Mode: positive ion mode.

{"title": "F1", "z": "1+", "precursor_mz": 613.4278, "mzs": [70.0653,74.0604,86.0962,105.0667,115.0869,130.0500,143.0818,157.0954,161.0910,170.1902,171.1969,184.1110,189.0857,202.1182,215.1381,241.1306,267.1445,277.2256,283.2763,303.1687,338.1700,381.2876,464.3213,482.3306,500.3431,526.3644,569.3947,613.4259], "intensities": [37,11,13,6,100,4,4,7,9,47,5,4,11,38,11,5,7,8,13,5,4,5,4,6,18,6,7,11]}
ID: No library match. No formula scored well. By mass alone: 170.1902 C11H24N+, 161.0910 C6H13N2O3+, 115.0869 C5H11N2O+, 86.0962 C5H12N+, 74.0604 C3H8NO+, 70.0653 C4H8N+. RT = 8.0 min

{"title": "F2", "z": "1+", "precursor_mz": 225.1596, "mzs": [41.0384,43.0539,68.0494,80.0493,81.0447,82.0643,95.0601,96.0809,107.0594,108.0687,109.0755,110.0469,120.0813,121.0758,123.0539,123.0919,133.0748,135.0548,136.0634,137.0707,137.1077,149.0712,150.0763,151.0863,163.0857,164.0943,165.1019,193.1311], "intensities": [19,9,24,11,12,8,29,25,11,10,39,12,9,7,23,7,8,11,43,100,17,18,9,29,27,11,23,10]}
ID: C12H21N2O2+; most likely C12H20N2O2 as [M+H]+. No structure assigned. Estimated probability 0.83. RT = 8.0 min.
Peak formulas, by exact mass: m/z 41.0384 C3H5+ (loss of C9H16N2O2); m/z 43.0539 C3H7+ (loss of C9H14N2O2); m/z 68.0494 C4H6N+ (loss of C8H15NO2); m/z 80.0493 C5H6N+ (loss of C7H15NO2); m/z 81.0447 C4H5N2+ (loss of C8H16O2); m/z 82.0643 C5H8N+ (loss of C7H13NO2); m/z 95.0601 C5H7N2+ (loss of C7H14O2); m/z 96.0809 C6H10N+ (loss of C6H11NO2); m/z 107.0594 C6H7N2+ (loss of C6H14O2); m/z 108.0687 C6H8N2+•; m/z 109.0755 C6H9N2+ (loss of C6H12O2); m/z 110.0469 C5H6N2O+•; m/z 120.0813 C8H10N+ (loss of C4H11NO2); m/z 121.0758 C7H9N2+ (loss of C5H12O2); m/z 123.0919 C7H11N2+ (loss of C5H10O2); m/z 136.0634 C7H8N2O+•; m/z 137.0707 C7H9N2O+ (loss of C5H12O); m/z 137.1077 C8H13N2+ (loss of C4H8O2); m/z 151.0863 C8H11N2O+ (loss of C4H10O); m/z 163.0857 C9H11N2O+ (loss of C3H10O); m/z 164.0943 C9H12N2O+•; m/z 165.1019 C9H13N2O+ (loss of C3H8O)
Structure candidates for C12H20N2O2 [M+H]+, most likely first: 0.50 Aspergillic acid, CCC(C)c1cnc(CC(C)C)c(=O)n1O; 0.09 3,6-di(butan-2-yl)-1-hydroxypyrazin-2-one, CCC(C)c1ncc(C(C)CC)n(O)c1=O; 0.41 not listed

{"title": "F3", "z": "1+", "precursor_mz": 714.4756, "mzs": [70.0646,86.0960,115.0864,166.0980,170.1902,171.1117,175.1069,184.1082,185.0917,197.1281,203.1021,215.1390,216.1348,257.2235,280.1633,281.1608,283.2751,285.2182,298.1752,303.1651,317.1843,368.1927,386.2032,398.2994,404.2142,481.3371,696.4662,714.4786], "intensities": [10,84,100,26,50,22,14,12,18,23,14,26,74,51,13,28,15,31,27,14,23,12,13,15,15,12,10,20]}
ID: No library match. No formula scored well. Mass differences fit H2O to 696.4662. By mass alone: 170.1902 C11H24N+, 115.0864 C5H11N2O+, 86.0960 C5H12N+, 70.0646 C4H8N+. RT = 8.1 min

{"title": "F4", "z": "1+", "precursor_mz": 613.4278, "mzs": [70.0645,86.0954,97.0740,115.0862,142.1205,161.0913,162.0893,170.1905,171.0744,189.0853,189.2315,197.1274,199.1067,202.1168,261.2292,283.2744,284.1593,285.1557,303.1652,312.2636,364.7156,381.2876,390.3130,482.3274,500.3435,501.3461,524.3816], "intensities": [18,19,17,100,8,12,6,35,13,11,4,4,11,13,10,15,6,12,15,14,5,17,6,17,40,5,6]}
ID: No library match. No formula scored well. By mass alone: 170.1905 C11H24N+, 161.0913 C6H13N2O3+, 115.0862 C5H11N2O+, 86.0954 C5H12N+, 70.0645 C4H8N+. RT = 8.1 min

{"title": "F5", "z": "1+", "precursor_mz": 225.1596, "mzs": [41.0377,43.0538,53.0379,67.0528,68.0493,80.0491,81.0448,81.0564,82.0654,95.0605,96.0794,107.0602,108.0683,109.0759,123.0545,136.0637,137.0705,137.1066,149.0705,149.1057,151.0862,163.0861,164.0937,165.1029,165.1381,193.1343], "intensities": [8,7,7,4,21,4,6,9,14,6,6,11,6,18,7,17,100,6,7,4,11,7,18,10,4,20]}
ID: C12H21N2O2+; most likely C12H20N2O2 as [M+H]+. No structure assigned. Likely class: Diazines. Estimated probability 0.83. RT = 8.1 min.
Peak formulas, by exact mass: m/z 41.0377 C3H5+ (loss of C9H16N2O2); m/z 43.0538 C3H7+ (loss of C9H14N2O2); m/z 53.0379 C4H5+ (loss of C8H16N2O2); m/z 68.0493 C4H6N+ (loss of C8H15NO2); m/z 80.0491 C5H6N+ (loss of C7H15NO2); m/z 81.0448 C4H5N2+ (loss of C8H16O2); m/z 82.0654 C5H8N+ (loss of C7H13NO2); m/z 95.0605 C5H7N2+ (loss of C7H14O2); m/z 107.0602 C6H7N2+ (loss of C6H14O2); m/z 109.0759 C6H9N2+ (loss of C6H12O2); m/z 123.0545 C6H7N2O+ (loss of C6H14O); m/z 136.0637 C7H8N2O+•; m/z 137.0705 C7H9N2O+ (loss of C5H12O); m/z 137.1066 C8H13N2+ (loss of C4H8O2); m/z 151.0862 C8H11N2O+ (loss of C4H10O); m/z 163.0861 C9H11N2O+ (loss of C3H10O); m/z 164.0937 C9H12N2O+•; m/z 165.1029 C9H13N2O+ (loss of C3H8O); m/z 165.1381 C10H17N2+ (loss of C2H4O2); m/z 193.1343 C11H17N2O+ (loss of CH4O)
Structure candidates for C12H20N2O2 [M+H]+, most likely first: 0.50 Aspergillic acid, CCC(C)c1cnc(CC(C)C)c(=O)n1O; 0.09 3,6-di(butan-2-yl)-1-hydroxypyrazin-2-one, CCC(C)c1ncc(C(C)CC)n(O)c1=O; 0.41 not listed

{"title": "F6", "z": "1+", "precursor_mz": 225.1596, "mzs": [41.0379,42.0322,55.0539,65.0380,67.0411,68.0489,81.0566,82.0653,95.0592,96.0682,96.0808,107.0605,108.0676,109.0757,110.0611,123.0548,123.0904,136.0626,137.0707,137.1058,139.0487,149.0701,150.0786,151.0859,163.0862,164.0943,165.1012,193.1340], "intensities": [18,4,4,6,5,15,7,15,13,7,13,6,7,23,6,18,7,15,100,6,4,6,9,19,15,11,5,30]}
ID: C12H21N2O2+; most likely C12H20N2O2 as [M+H]+. No structure assigned. Estimated probability 0.83. RT = 8.1 min.
Peak formulas, by exact mass: m/z 41.0379 C3H5+ (loss of C9H16N2O2); m/z 55.0539 C4H7+ (loss of C8H14N2O2); m/z 65.0380 C5H5+ (loss of C7H16N2O2); m/z 68.0489 C4H6N+ (loss of C8H15NO2); m/z 82.0653 C5H8N+ (loss of C7H13NO2); m/z 95.0592 C5H7N2+ (loss of C7H14O2); m/z 96.0808 C6H10N+ (loss of C6H11NO2); m/z 107.0605 C6H7N2+ (loss of C6H14O2); m/z 109.0757 C6H9N2+ (loss of C6H12O2); m/z 123.0548 C6H7N2O+ (loss of C6H14O); m/z 123.0904 C7H11N2+ (loss of C5H10O2); m/z 136.0626 C7H8N2O+•; m/z 137.0707 C7H9N2O+ (loss of C5H12O); m/z 151.0859 C8H11N2O+ (loss of C4H10O); m/z 163.0862 C9H11N2O+ (loss of C3H10O); m/z 164.0943 C9H12N2O+•; m/z 165.1012 C9H13N2O+ (loss of C3H8O); m/z 193.1340 C11H17N2O+ (loss of CH4O)
Structure candidates for C12H20N2O2 [M+H]+, most likely first: 0.50 Aspergillic acid, CCC(C)c1cnc(CC(C)C)c(=O)n1O; 0.09 3,6-di(butan-2-yl)-1-hydroxypyrazin-2-one, CCC(C)c1ncc(C(C)CC)n(O)c1=O; 0.41 not listed

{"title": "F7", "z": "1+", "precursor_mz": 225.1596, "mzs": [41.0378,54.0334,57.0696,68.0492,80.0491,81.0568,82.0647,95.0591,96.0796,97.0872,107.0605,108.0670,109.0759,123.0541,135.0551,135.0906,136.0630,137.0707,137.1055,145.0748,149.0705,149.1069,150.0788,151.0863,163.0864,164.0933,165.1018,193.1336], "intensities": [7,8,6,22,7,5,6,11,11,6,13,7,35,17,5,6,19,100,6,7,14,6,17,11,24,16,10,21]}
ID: C12H21N2O2+; most likely C12H20N2O2 as [M+H]+. No structure assigned. Estimated probability 0.84. RT = 8.1 min.
Peak formulas, by exact mass: m/z 41.0378 C3H5+ (loss of C9H16N2O2); m/z 54.0334 C3H4N+ (loss of C9H17NO2); m/z 57.0696 C4H9+ (loss of C8H12N2O2); m/z 68.0492 C4H6N+ (loss of C8H15NO2); m/z 80.0491 C5H6N+ (loss of C7H15NO2); m/z 82.0647 C5H8N+ (loss of C7H13NO2); m/z 95.0591 C5H7N2+ (loss of C7H14O2); m/z 96.0796 C6H10N+ (loss of C6H11NO2); m/z 107.0605 C6H7N2+ (loss of C6H14O2); m/z 109.0759 C6H9N2+ (loss of C6H12O2); m/z 123.0541 C6H7N2O+ (loss of C6H14O); m/z 135.0906 C8H11N2+ (loss of C4H10O2); m/z 136.0630 C7H8N2O+•; m/z 137.0707 C7H9N2O+ (loss of C5H12O); m/z 145.0748 C9H9N2+ (loss of C3H12O2); m/z 149.1069 C9H13N2+ (loss of C3H8O2); m/z 150.0788 C8H10N2O+•; m/z 151.0863 C8H11N2O+ (loss of C4H10O); m/z 163.0864 C9H11N2O+ (loss of C3H10O); m/z 164.0933 C9H12N2O+•; m/z 165.1018 C9H13N2O+ (loss of C3H8O); m/z 193.1336 C11H17N2O+ (loss of CH4O)
Structure candidates for C12H20N2O2 [M+H]+, most likely first: 0.50 Aspergillic acid, CCC(C)c1cnc(CC(C)C)c(=O)n1O; 0.09 3,6-di(butan-2-yl)-1-hydroxypyrazin-2-one, CCC(C)c1ncc(C(C)CC)n(O)c1=O; 0.41 not listed

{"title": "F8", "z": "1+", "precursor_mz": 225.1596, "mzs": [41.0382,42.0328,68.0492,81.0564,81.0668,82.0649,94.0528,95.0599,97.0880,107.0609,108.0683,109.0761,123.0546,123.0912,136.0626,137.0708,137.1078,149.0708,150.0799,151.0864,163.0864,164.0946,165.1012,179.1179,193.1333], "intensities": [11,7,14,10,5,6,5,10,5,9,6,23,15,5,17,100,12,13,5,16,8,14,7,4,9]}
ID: C12H21N2O2+; most likely C12H20N2O2 as [M+H]+. No structure assigned. Likely class: Diazines. Estimated probability 0.84. RT = 8.2 min.
Peak formulas, by exact mass: m/z 41.0382 C3H5+ (loss of C9H16N2O2); m/z 42.0328 C2H4N+ (loss of C10H17NO2); m/z 68.0492 C4H6N+ (loss of C8H15NO2); m/z 82.0649 C5H8N+ (loss of C7H13NO2); m/z 95.0599 C5H7N2+ (loss of C7H14O2); m/z 107.0609 C6H7N2+ (loss of C6H14O2); m/z 109.0761 C6H9N2+ (loss of C6H12O2); m/z 123.0546 C6H7N2O+ (loss of C6H14O); m/z 123.0912 C7H11N2+ (loss of C5H10O2); m/z 136.0626 C7H8N2O+•; m/z 137.0708 C7H9N2O+ (loss of C5H12O); m/z 137.1078 C8H13N2+ (loss of C4H8O2); m/z 151.0864 C8H11N2O+ (loss of C4H10O); m/z 163.0864 C9H11N2O+ (loss of C3H10O); m/z 164.0946 C9H12N2O+•; m/z 165.1012 C9H13N2O+ (loss of C3H8O); m/z 179.1179 C10H15N2O+ (loss of C2H6O); m/z 193.1333 C11H17N2O+ (loss of CH4O)
Structure candidates for C12H20N2O2 [M+H]+, most likely first: 0.50 Aspergillic acid, CCC(C)c1cnc(CC(C)C)c(=O)n1O; 0.09 3,6-di(butan-2-yl)-1-hydroxypyrazin-2-one, CCC(C)c1ncc(C(C)CC)n(O)c1=O; 0.41 not listed

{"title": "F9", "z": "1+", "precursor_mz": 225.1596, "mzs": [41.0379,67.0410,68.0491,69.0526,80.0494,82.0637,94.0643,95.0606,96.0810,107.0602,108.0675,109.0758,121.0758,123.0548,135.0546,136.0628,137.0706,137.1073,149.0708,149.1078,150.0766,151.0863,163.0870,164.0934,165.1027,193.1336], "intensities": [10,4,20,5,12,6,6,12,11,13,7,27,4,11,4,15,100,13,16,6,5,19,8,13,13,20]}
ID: C12H21N2O2+; most likely C12H20N2O2 as [M+H]+. No structure assigned. Likely class: Diazines. Estimated probability 0.84. RT = 8.2 min.
Peak formulas, by exact mass: m/z 41.0379 C3H5+ (loss of C9H16N2O2); m/z 68.0491 C4H6N+ (loss of C8H15NO2); m/z 80.0494 C5H6N+ (loss of C7H15NO2); m/z 94.0643 C6H8N+ (loss of C6H13NO2); m/z 95.0606 C5H7N2+ (loss of C7H14O2); m/z 96.0810 C6H10N+ (loss of C6H11NO2); m/z 107.0602 C6H7N2+ (loss of C6H14O2); m/z 109.0758 C6H9N2+ (loss of C6H12O2); m/z 121.0758 C7H9N2+ (loss of C5H12O2); m/z 123.0548 C6H7N2O+ (loss of C6H14O); m/z 136.0628 C7H8N2O+•; m/z 137.0706 C7H9N2O+ (loss of C5H12O); m/z 137.1073 C8H13N2+ (loss of C4H8O2); m/z 149.1078 C9H13N2+ (loss of C3H8O2); m/z 151.0863 C8H11N2O+ (loss of C4H10O); m/z 163.0870 C9H11N2O+ (loss of C3H10O); m/z 164.0934 C9H12N2O+•; m/z 165.1027 C9H13N2O+ (loss of C3H8O); m/z 193.1336 C11H17N2O+ (loss of CH4O)
Structure candidates for C12H20N2O2 [M+H]+, most likely first: 0.50 Aspergillic acid, CCC(C)c1cnc(CC(C)C)c(=O)n1O; 0.09 3,6-di(butan-2-yl)-1-hydroxypyrazin-2-one, CCC(C)c1ncc(C(C)CC)n(O)c1=O; 0.41 not listed

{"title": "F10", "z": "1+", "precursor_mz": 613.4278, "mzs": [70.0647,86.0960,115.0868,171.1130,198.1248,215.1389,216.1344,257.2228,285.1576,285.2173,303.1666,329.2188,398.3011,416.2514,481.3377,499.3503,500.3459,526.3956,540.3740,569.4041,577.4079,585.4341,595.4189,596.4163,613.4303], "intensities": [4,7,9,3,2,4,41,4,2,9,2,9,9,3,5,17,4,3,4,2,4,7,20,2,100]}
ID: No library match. Formula candidates: C30H57N6O7+ 0.23. Mass differences fit H2O to 595.4189, CO to 585.4341, 2 H2O to 577.4079. By mass alone: 115.0868 C5H11N2O+, 86.0960 C5H12N+, 70.0647 C4H8N+. RT = 8.2 min

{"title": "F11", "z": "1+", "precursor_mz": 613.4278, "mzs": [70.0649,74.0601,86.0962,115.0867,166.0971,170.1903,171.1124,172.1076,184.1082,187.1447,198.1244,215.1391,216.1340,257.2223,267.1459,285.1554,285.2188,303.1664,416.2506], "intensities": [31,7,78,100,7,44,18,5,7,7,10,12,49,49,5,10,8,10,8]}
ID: Tentative composition C30H57N6O7+. Estimated probability 0.68. RT = 8.2 min.
Peak formulas, by exact mass: m/z 70.0649 C4H8N+; m/z 74.0601 C3H8NO+; m/z 86.0962 C5H12N+; m/z 115.0867 C5H11N2O+; m/z 166.0971 C8H12N3O+; m/z 170.1903 C11H24N+; m/z 171.1124 C8H15N2O2+; m/z 172.1076 C7H14N3O2+; m/z 184.1082 C8H14N3O2+; m/z 187.1447 C9H19N2O2+; m/z 215.1391 C10H19N2O3+; m/z 216.1340 C9H18N3O3+; m/z 257.2223 C14H29N2O2+; m/z 285.1554 C12H21N4O4+; m/z 303.1664 C12H23N4O5+; m/z 416.2506 C18H34N5O6+ (loss of C12H23NO)

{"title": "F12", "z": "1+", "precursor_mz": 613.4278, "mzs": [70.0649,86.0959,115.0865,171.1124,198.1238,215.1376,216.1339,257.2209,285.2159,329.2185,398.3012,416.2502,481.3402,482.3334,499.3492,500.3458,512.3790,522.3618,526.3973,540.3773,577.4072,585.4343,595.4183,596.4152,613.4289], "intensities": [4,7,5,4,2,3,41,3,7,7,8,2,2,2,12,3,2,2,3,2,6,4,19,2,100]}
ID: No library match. Formula candidates: C30H57N6O7+ 0.26; C35H57N4O5+ 0.13. Mass differences fit H2O to 595.4183, CO to 585.4343, 2 H2O to 577.4072. By mass alone: 115.0865 C5H11N2O+, 86.0959 C5H12N+, 70.0649 C4H8N+. RT = 8.2 min

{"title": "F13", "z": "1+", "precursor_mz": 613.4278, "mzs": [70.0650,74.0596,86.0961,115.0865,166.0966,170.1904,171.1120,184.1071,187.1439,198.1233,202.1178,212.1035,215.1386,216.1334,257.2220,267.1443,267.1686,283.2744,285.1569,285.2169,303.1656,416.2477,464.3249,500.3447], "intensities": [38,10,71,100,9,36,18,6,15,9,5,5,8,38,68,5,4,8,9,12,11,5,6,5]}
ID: Tentative composition C30H57N6O7+. Estimated probability 0.68. RT = 8.2 min.
Peak formulas, by exact mass: m/z 70.0650 C4H8N+; m/z 74.0596 C3H8NO+; m/z 86.0961 C5H12N+; m/z 115.0865 C5H11N2O+; m/z 166.0966 C8H12N3O+; m/z 170.1904 C11H24N+; m/z 171.1120 C8H15N2O2+; m/z 184.1071 C8H14N3O2+; m/z 187.1439 C9H19N2O2+; m/z 198.1233 C9H16N3O2+; m/z 202.1178 C8H16N3O3+; m/z 215.1386 C10H19N2O3+; m/z 216.1334 C9H18N3O3+; m/z 257.2220 C14H29N2O2+; m/z 267.1686 C14H23N2O3+; m/z 283.2744 C17H35N2O+; m/z 285.2169 C15H29N2O3+; m/z 303.1656 C12H23N4O5+; m/z 416.2477 C18H34N5O6+ (loss of C12H23NO)

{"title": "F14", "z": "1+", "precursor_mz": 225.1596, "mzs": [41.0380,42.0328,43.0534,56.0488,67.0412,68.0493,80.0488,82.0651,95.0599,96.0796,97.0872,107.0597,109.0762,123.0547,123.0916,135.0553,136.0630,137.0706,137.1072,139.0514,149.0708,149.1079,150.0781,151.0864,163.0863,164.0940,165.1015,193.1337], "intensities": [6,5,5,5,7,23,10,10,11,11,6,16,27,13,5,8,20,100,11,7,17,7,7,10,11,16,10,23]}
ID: C12H21N2O2+; most likely C12H20N2O2 as [M+H]+. No structure assigned. Likely class: Diazines. Estimated probability 0.84. RT = 8.2 min.
Peak formulas, by exact mass: m/z 41.0380 C3H5+ (loss of C9H16N2O2); m/z 42.0328 C2H4N+ (loss of C10H17NO2); m/z 43.0534 C3H7+ (loss of C9H14N2O2); m/z 56.0488 C3H6N+ (loss of C9H15NO2); m/z 68.0493 C4H6N+ (loss of C8H15NO2); m/z 80.0488 C5H6N+ (loss of C7H15NO2); m/z 82.0651 C5H8N+ (loss of C7H13NO2); m/z 95.0599 C5H7N2+ (loss of C7H14O2); m/z 96.0796 C6H10N+ (loss of C6H11NO2); m/z 107.0597 C6H7N2+ (loss of C6H14O2); m/z 109.0762 C6H9N2+ (loss of C6H12O2); m/z 123.0547 C6H7N2O+ (loss of C6H14O); m/z 123.0916 C7H11N2+ (loss of C5H10O2); m/z 136.0630 C7H8N2O+•; m/z 137.0706 C7H9N2O+ (loss of C5H12O); m/z 137.1072 C8H13N2+ (loss of C4H8O2); m/z 149.1079 C9H13N2+ (loss of C3H8O2); m/z 151.0864 C8H11N2O+ (loss of C4H10O); m/z 163.0863 C9H11N2O+ (loss of C3H10O); m/z 164.0940 C9H12N2O+•; m/z 165.1015 C9H13N2O+ (loss of C3H8O); m/z 193.1337 C11H17N2O+ (loss of CH4O)
Structure candidates for C12H20N2O2 [M+H]+, most likely first: 0.50 Aspergillic acid, CCC(C)c1cnc(CC(C)C)c(=O)n1O; 0.09 3,6-di(butan-2-yl)-1-hydroxypyrazin-2-one, CCC(C)c1ncc(C(C)CC)n(O)c1=O; 0.41 not listed

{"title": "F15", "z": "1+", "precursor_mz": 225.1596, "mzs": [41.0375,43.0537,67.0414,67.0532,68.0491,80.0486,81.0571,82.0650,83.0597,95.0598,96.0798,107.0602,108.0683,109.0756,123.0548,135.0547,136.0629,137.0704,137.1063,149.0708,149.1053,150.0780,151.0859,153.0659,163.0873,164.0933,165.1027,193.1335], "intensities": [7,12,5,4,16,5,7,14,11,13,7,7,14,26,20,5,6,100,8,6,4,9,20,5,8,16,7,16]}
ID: C12H21N2O2+; most likely C12H20N2O2 as [M+H]+. No structure assigned. Likely class: Diazines. Estimated probability 0.84. RT = 8.2 min.
Peak formulas, by exact mass: m/z 41.0375 C3H5+ (loss of C9H16N2O2); m/z 43.0537 C3H7+ (loss of C9H14N2O2); m/z 67.0532 C5H7+ (loss of C7H14N2O2); m/z 68.0491 C4H6N+ (loss of C8H15NO2); m/z 80.0486 C5H6N+ (loss of C7H15NO2); m/z 82.0650 C5H8N+ (loss of C7H13NO2); m/z 83.0597 C4H7N2+ (loss of C8H14O2); m/z 95.0598 C5H7N2+ (loss of C7H14O2); m/z 96.0798 C6H10N+ (loss of C6H11NO2); m/z 107.0602 C6H7N2+ (loss of C6H14O2); m/z 108.0683 C6H8N2+•; m/z 109.0756 C6H9N2+ (loss of C6H12O2); m/z 123.0548 C6H7N2O+ (loss of C6H14O); m/z 137.0704 C7H9N2O+ (loss of C5H12O); m/z 137.1063 C8H13N2+ (loss of C4H8O2); m/z 151.0859 C8H11N2O+ (loss of C4H10O); m/z 153.0659 C7H9N2O2+ (loss of C5H12); m/z 164.0933 C9H12N2O+•; m/z 165.1027 C9H13N2O+ (loss of C3H8O); m/z 193.1335 C11H17N2O+ (loss of CH4O)
Structure candidates for C12H20N2O2 [M+H]+, most likely first: 0.50 Aspergillic acid, CCC(C)c1cnc(CC(C)C)c(=O)n1O; 0.09 3,6-di(butan-2-yl)-1-hydroxypyrazin-2-one, CCC(C)c1ncc(C(C)CC)n(O)c1=O; 0.41 not listed

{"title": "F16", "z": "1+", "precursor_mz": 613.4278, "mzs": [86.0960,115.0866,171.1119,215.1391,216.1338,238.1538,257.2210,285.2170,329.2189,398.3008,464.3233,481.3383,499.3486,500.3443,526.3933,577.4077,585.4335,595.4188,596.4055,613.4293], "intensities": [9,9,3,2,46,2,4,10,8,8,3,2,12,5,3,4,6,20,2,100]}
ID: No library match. Formula candidates: C30H57N6O7+ 0.17. Mass differences fit H2O to 595.4188, CO to 585.4335. By mass alone: 115.0866 C5H11N2O+, 86.0960 C5H12N+. RT = 8.2 min

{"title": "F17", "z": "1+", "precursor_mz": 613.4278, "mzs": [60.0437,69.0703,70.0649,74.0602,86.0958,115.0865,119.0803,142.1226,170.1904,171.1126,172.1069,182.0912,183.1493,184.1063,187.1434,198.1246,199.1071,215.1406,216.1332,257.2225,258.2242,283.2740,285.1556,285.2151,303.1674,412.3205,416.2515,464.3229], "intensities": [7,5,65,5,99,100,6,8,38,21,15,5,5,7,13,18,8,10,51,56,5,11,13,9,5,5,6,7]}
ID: Tentative composition C30H57N6O7+. Estimated probability 0.68. RT = 8.2 min.
Peak formulas, by exact mass: m/z 60.0437 C2H6NO+; m/z 69.0703 C5H9+; m/z 70.0649 C4H8N+; m/z 74.0602 C3H8NO+; m/z 86.0958 C5H12N+; m/z 115.0865 C5H11N2O+; m/z 119.0803 C4H11N2O2+; m/z 142.1226 C8H16NO+; m/z 170.1904 C11H24N+; m/z 171.1126 C8H15N2O2+; m/z 172.1069 C7H14N3O2+; m/z 182.0912 C8H12N3O2+; m/z 183.1493 C10H19N2O+; m/z 187.1434 C9H19N2O2+; m/z 199.1071 C9H15N2O3+; m/z 216.1332 C9H18N3O3+; m/z 257.2225 C14H29N2O2+; m/z 283.2740 C17H35N2O+; m/z 285.1556 C12H21N4O4+; m/z 412.3205 C27H42NO2+; m/z 416.2515 C18H34N5O6+ (loss of C12H23NO)

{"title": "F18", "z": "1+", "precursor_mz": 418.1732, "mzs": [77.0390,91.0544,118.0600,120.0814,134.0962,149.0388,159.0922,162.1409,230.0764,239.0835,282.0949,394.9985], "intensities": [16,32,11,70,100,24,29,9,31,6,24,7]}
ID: C22H25N3NaO4+; most likely C22H25N3O4 as [M+Na]+. No structure assigned. This scan alone may not settle the call. Estimated probability 0.90. RT = 8.3 min.
Peak formulas, by exact mass: m/z 77.0390 C6H5+; m/z 91.0544 C7H7+; m/z 118.0600 C3H8N3O2+; m/z 120.0814 C8H10N+; m/z 134.0962 C9H12N+; m/z 159.0922 C10H11N2+; m/z 282.0949 C14H15N2NaO3+•

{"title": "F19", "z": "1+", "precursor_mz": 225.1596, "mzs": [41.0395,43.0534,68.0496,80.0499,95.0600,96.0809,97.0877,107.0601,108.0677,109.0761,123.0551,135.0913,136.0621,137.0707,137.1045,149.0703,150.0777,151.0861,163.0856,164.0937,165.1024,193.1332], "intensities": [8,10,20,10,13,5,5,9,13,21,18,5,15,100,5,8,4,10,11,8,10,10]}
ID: C12H21N2O2+; most likely C12H20N2O2 as [M+H]+. No structure assigned. Likely class: Diazines. Estimated probability 0.84. RT = 8.3 min.
Peak formulas, by exact mass: m/z 41.0395 C3H5+ (loss of C9H16N2O2); m/z 43.0534 C3H7+ (loss of C9H14N2O2); m/z 68.0496 C4H6N+ (loss of C8H15NO2); m/z 80.0499 C5H6N+ (loss of C7H15NO2); m/z 95.0600 C5H7N2+ (loss of C7H14O2); m/z 96.0809 C6H10N+ (loss of C6H11NO2); m/z 107.0601 C6H7N2+ (loss of C6H14O2); m/z 108.0677 C6H8N2+•; m/z 109.0761 C6H9N2+ (loss of C6H12O2); m/z 123.0551 C6H7N2O+ (loss of C6H14O); m/z 135.0913 C8H11N2+ (loss of C4H10O2); m/z 136.0621 C7H8N2O+•; m/z 137.0707 C7H9N2O+ (loss of C5H12O); m/z 151.0861 C8H11N2O+ (loss of C4H10O); m/z 163.0856 C9H11N2O+ (loss of C3H10O); m/z 165.1024 C9H13N2O+ (loss of C3H8O); m/z 193.1332 C11H17N2O+ (loss of CH4O)
Structure candidates for C12H20N2O2 [M+H]+, most likely first: 0.50 Aspergillic acid, CCC(C)c1cnc(CC(C)C)c(=O)n1O; 0.09 3,6-di(butan-2-yl)-1-hydroxypyrazin-2-one, CCC(C)c1ncc(C(C)CC)n(O)c1=O; 0.41 not listed

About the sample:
Sample origin: Aspergillus section Flavi
Mass spectrometer: Agilent Quadrupole Time-of-Flight LC/MS
Run details: material: agar culture plugs; time: 7 days; medium: Czapek yeast agar (CYA); extract: isopropanol:ethyl acetate (1:3) with 1% formic acid
Study: Chemodiversity in Aspergillus section Flavi
